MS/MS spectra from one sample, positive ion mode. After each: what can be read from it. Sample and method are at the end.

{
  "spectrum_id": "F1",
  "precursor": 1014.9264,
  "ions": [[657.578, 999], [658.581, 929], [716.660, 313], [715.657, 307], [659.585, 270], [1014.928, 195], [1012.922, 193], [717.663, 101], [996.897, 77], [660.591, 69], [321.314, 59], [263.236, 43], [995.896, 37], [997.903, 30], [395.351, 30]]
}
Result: Composition C65H122NO6+; not identified further. What was isolated is the M+2 isotope of that ion. Retention time: 10.7 min. CE 20.

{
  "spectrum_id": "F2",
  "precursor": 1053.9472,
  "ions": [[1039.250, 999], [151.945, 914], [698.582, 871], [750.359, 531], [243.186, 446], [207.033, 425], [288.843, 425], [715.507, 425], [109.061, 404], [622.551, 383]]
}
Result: Composition C67H125N2O6+; not identified further. This ion alone may not settle the call. Retention time: 10.7 min. CE 20.

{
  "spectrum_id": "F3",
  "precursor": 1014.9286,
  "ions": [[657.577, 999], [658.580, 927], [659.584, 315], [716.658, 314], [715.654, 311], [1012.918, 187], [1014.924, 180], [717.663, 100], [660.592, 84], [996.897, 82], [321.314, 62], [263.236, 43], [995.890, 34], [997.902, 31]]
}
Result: Composition C65H122NO6+; not identified further. Likely class: Glycerolipids. What was isolated is the M+2 isotope of that ion. Retention time: 10.7 min. CE 20.

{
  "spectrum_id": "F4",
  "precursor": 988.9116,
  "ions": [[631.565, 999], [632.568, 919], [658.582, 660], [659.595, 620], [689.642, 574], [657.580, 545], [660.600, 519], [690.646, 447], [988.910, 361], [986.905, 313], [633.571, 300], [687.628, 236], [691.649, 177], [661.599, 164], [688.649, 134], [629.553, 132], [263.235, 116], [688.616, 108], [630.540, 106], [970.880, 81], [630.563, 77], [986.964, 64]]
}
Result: Best ion formula, uncertain: C63H120NO6+. Retention time: 10.7 min. CE 20.

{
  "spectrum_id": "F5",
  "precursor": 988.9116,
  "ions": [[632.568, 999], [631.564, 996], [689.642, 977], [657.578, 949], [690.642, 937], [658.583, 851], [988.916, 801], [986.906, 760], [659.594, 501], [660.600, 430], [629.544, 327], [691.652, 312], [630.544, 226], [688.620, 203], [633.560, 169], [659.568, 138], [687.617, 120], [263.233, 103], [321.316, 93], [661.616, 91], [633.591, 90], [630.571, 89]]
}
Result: Composition C63H120NO6+; not identified further. Likely class: Glycerolipids. What was isolated is the M+2 isotope of that ion. Retention time: 10.8 min. CE 20.

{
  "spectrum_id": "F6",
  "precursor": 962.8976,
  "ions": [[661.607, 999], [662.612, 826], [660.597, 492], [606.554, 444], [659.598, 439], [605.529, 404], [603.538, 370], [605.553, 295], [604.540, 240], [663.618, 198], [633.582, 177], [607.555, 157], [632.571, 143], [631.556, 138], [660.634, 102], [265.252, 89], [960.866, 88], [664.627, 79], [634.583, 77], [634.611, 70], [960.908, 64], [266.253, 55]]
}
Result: Composition C61H118NO6+; not identified further. Likely class: Glycerolipids. What was isolated is the M+2 isotope of that ion. Retention time: 10.7 min. CE 20.

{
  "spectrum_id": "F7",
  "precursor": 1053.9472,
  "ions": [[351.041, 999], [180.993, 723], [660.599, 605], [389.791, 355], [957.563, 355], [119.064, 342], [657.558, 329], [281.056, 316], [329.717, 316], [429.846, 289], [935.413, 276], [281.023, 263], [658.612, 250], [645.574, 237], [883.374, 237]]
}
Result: Composition C67H125N2O6+; not identified further. This ion alone may not settle the call. Retention time: 10.7 min. CE 20.

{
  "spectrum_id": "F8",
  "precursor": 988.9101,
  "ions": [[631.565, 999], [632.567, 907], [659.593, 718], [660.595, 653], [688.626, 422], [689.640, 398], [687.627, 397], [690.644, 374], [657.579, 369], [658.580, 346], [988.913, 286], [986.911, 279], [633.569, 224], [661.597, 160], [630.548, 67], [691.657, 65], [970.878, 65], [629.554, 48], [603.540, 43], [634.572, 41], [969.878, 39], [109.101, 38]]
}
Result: Composition C63H120NO6+; not identified further. Likely class: Glycerolipids. What was isolated is the M+2 isotope of that ion. Retention time: 10.7 min. CE 20.

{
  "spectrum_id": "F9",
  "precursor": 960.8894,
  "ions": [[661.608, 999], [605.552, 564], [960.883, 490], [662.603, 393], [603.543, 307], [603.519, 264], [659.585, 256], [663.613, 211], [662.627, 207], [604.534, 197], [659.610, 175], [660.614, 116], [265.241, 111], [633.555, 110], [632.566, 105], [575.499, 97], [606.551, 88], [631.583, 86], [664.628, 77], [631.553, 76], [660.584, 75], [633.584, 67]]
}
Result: Composition C61H118NO6+; not identified further. A better scan would help confirm this. Retention time: 10.7 min. CE 20.

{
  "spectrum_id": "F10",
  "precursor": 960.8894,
  "ions": [[661.605, 999], [603.531, 646, "C39H71O4+"], [659.597, 478, "C43H79O4+"], [662.605, 469, "C42H80NO4+"], [575.508, 311], [659.561, 272], [605.541, 268, "C38H71NO4+•"], [660.597, 232], [631.555, 226, "C40H73NO4+•"], [604.535, 214], [603.556, 200, "C36H75O6+"], [663.622, 187], [576.506, 149], [687.615, 148, "C44H81NO4+•"], [664.627, 147, "C42H82NO4+"], [688.623, 130, "C44H82NO4+"], [687.640, 96], [604.510, 74], [135.120, 62], [633.582, 60, "C41H77O4+"], [663.651, 55], [606.543, 54]]
}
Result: Composition C61H118NO6+; not identified further. Likely class: Glycerolipids. Retention time: 10.7 min. CE 20.

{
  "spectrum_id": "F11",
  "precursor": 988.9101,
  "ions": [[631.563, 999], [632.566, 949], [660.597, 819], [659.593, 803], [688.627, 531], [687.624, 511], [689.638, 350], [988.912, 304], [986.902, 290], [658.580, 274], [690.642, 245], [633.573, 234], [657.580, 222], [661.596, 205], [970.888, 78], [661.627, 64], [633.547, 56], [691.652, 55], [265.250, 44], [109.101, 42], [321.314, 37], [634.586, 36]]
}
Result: Composition C63H120NO6+; not identified further. Likely class: Glycerolipids. What was isolated is the M+2 isotope of that ion. Retention time: 10.7 min. CE 20.

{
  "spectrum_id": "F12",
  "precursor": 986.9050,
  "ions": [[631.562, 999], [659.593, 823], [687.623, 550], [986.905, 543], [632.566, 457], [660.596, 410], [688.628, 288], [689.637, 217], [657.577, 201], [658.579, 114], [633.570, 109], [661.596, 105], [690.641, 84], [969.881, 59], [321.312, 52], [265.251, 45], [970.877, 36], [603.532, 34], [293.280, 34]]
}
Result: Composition C63H120NO6+; not identified further. A better scan would help confirm this. Retention time: 10.7 min. CE 20.

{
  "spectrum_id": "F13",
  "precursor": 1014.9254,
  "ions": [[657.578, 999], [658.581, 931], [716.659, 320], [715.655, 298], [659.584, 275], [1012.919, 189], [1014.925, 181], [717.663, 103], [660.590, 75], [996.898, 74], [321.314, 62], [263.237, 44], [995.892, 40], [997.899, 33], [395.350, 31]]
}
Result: Best ion formula, uncertain: C65H122NO6+. What was isolated is the M+2 isotope of that ion. Retention time: 10.7 min. CE 20.

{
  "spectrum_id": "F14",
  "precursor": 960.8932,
  "ions": [[661.608, 999], [605.546, 604], [659.595, 538, "C43H79O4+"], [960.890, 406, "C61H118NO6+ precursor"], [662.609, 393], [603.533, 339, "C39H71O4+"], [606.549, 307, "C38H72NO4+"], [660.596, 241], [633.579, 233, "C41H77O4+"], [631.563, 198, "C41H75O4+"], [604.530, 150, "C38H70NO4+"], [663.600, 122], [632.558, 119, "C40H74NO4+"], [634.574, 111, "C40H76NO4+"], [265.248, 77], [687.623, 58], [607.557, 46], [661.550, 45], [577.515, 33], [943.863, 30]]
}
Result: Composition C61H118NO6+; not identified further. Likely class: Glycerolipids. Retention time: 10.7 min. CE 20.

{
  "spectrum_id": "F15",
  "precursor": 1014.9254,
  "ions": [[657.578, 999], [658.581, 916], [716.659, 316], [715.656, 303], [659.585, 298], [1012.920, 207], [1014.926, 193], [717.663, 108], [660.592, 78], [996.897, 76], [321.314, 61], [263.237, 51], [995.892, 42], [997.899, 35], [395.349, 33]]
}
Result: Best ion formula, uncertain: C65H122NO6+. What was isolated is the M+2 isotope of that ion. Retention time: 10.7 min. CE 20.

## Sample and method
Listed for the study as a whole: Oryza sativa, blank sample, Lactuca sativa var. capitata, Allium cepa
Instrument: Waters Xevo G2 Q-Tof
This injection: tissue: seed; organism: Brassica napus
Title: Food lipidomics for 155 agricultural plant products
